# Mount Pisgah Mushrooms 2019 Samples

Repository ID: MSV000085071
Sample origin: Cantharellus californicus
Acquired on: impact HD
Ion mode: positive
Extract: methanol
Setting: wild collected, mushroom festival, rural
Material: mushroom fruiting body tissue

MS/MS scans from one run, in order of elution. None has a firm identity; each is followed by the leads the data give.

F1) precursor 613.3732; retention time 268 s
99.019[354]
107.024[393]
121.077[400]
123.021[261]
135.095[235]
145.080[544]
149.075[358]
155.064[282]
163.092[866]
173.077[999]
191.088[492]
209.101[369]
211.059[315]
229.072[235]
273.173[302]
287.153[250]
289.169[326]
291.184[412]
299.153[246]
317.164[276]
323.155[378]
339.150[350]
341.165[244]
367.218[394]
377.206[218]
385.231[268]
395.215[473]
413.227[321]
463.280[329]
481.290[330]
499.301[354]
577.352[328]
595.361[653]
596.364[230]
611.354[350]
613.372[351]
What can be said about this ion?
Losses from the precursor: H2O to 595.361, 2 H2O to 577.352. Small ions: 99.019 C3H3N2O2+.

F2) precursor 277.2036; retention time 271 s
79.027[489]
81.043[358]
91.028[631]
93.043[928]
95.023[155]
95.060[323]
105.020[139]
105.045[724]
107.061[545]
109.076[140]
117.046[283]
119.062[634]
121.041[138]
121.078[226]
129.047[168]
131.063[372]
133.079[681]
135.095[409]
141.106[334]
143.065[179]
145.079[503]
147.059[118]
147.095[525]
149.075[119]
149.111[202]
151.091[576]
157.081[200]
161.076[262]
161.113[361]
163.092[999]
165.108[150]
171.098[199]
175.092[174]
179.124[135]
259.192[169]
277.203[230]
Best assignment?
Losses from the precursor: H2O to 259.192. Small ions: 109.076 C6H9N2+, 107.061 C6H7N2+, 105.045 C6H5N2+.

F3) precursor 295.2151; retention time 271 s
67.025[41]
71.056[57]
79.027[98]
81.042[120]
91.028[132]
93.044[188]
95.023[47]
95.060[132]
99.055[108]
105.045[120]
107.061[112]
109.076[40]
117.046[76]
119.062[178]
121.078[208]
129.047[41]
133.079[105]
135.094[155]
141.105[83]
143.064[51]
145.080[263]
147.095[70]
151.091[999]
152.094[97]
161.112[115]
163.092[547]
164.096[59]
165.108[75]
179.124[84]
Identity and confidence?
Small ions: 107.061 C6H7N2+, 105.045 C6H5N2+, 95.060 C5H7N2+.

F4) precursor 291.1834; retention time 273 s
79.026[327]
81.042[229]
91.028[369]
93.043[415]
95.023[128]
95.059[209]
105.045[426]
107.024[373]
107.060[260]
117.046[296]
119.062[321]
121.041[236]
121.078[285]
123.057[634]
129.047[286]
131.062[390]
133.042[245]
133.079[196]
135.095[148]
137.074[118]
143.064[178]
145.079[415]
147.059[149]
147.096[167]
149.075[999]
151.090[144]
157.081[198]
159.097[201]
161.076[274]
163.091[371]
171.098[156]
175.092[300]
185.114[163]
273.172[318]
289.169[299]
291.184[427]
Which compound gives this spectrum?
Losses from the precursor: H2O to 273.172. Small ions: 107.060 C6H7N2+, 105.045 C6H5N2+.

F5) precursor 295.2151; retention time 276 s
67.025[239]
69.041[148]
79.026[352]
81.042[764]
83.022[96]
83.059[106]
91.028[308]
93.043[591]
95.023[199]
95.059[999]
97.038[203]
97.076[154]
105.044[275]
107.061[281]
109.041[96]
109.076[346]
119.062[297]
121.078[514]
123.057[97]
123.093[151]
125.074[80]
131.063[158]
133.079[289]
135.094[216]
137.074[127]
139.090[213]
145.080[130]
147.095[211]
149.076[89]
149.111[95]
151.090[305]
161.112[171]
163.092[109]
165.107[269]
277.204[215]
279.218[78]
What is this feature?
Losses from the precursor: H2O to 277.204. Small ions: 109.076 C6H9N2+, 107.061 C6H7N2+, 105.044 C6H5N2+, 97.076 C5H9N2+, 95.023 C4H3N2O+.

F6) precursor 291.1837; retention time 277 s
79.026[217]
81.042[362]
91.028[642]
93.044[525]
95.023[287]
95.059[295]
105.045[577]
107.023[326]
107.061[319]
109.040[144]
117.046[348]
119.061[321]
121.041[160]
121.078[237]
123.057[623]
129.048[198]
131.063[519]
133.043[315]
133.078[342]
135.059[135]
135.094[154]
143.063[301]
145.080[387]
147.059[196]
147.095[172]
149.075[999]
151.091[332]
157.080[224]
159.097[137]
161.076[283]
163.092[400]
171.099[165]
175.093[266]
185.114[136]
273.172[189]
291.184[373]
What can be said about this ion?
Losses from the precursor: H2O to 273.172. Small ions: 109.040 C5H5N2O+, 107.061 C6H7N2+, 105.045 C6H5N2+, 93.044 C5H5N2+.

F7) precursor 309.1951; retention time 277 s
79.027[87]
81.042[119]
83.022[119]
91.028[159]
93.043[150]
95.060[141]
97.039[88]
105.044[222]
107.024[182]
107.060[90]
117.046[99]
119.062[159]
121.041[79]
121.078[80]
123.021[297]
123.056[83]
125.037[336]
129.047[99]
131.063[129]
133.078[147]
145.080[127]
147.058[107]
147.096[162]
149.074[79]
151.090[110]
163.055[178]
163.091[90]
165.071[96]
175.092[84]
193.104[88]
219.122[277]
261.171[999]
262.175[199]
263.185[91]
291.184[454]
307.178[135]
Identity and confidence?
Losses from the precursor: H2O to 291.184. Small ions: 107.060 C6H7N2+, 105.044 C6H5N2+, 97.039 C4H5N2O+, 95.060 C5H7N2+.

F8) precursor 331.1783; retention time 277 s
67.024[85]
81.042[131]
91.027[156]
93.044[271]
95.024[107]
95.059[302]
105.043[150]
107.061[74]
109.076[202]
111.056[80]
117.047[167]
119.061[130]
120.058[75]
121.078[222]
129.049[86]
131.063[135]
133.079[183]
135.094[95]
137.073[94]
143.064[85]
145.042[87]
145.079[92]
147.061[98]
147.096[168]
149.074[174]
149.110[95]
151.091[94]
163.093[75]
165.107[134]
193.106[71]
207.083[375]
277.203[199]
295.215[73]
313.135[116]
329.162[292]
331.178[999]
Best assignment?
Small ions: 111.056 C5H7N2O+, 109.076 C6H9N2+, 107.061 C6H7N2+, 95.024 C4H3N2O+, 93.044 C5H5N2+.

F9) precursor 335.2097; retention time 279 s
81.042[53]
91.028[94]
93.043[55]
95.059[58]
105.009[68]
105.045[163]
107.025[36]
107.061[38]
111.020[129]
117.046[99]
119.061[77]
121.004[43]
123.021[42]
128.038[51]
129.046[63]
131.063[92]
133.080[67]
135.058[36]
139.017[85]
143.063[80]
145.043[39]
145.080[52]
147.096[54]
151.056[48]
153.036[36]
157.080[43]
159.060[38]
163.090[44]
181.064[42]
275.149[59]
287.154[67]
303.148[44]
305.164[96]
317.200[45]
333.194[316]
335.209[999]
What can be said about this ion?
Losses from the precursor: H2O to 317.200. Small ions: 105.045 C6H5N2+.

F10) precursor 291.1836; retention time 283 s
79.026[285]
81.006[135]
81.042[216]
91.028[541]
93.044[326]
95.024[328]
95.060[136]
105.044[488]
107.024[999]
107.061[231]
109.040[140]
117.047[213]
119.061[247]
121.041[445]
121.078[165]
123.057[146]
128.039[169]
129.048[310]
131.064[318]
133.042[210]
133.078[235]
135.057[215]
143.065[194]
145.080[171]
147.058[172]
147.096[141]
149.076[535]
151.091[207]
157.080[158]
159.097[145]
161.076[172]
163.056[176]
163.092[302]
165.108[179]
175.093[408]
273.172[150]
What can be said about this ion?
Losses from the precursor: H2O to 273.172. Small ions: 107.061 C6H7N2+, 105.044 C6H5N2+, 95.060 C5H7N2+.

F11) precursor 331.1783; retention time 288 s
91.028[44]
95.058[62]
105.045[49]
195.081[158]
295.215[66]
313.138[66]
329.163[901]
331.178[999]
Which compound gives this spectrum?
Small ions: 105.045 C6H5N2+. Tentative formulas, best first: C15H28N2O4P+ (score 0.23, explains 70%).

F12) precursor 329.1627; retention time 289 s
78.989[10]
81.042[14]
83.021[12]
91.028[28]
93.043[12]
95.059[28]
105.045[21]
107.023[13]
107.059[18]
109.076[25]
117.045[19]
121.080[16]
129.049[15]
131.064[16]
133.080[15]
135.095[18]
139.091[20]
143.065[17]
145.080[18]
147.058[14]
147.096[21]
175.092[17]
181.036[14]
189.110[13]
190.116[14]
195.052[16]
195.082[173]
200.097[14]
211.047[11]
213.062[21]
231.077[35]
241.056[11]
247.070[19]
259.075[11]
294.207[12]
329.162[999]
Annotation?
Small ions: 117.045 C7H5N2+, 109.076 C6H9N2+, 105.045 C6H5N2+, 91.028 C5H3N2+.

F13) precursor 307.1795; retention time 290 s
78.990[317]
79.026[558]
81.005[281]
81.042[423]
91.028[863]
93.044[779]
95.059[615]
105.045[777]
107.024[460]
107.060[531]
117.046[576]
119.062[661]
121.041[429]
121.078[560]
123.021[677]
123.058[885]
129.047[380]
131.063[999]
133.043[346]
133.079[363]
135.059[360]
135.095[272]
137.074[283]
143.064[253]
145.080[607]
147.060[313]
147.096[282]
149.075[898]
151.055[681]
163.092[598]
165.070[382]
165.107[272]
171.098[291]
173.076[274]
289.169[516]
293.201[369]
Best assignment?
Losses from the precursor: H2O to 289.169. Small ions: 107.060 C6H7N2+, 105.045 C6H5N2+.

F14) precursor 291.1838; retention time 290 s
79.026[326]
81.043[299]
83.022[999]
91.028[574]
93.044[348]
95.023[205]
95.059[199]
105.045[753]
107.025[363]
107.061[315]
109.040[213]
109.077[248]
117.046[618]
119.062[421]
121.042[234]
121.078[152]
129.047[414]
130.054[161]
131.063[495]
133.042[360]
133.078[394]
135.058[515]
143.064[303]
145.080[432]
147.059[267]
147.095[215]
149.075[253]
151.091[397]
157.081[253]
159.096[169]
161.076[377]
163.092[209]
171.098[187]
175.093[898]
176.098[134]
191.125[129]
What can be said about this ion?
Small ions: 109.077 C6H9N2+, 109.040 C5H5N2O+, 107.061 C6H7N2+, 105.045 C6H5N2+.

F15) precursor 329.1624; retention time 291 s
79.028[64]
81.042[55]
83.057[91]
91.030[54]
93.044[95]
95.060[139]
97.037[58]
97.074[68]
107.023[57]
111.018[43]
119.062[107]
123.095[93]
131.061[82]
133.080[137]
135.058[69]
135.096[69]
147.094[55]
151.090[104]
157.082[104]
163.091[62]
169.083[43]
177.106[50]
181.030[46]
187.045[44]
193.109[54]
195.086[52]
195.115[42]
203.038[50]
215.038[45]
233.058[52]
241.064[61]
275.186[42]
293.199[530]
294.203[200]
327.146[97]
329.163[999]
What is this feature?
Small ions: 111.018 C4H3N2O2+, 95.060 C5H7N2+, 91.030 C5H3N2+.

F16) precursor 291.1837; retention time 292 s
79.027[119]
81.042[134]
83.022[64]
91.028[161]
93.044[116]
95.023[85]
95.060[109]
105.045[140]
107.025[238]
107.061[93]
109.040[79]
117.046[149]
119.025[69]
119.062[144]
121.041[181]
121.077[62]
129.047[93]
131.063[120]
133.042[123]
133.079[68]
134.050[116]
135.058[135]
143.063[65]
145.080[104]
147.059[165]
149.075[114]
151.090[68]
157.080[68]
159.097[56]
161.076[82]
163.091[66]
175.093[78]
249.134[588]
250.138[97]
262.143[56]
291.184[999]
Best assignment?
Small ions: 109.040 C5H5N2O+, 105.045 C6H5N2+, 95.060 C5H7N2+.
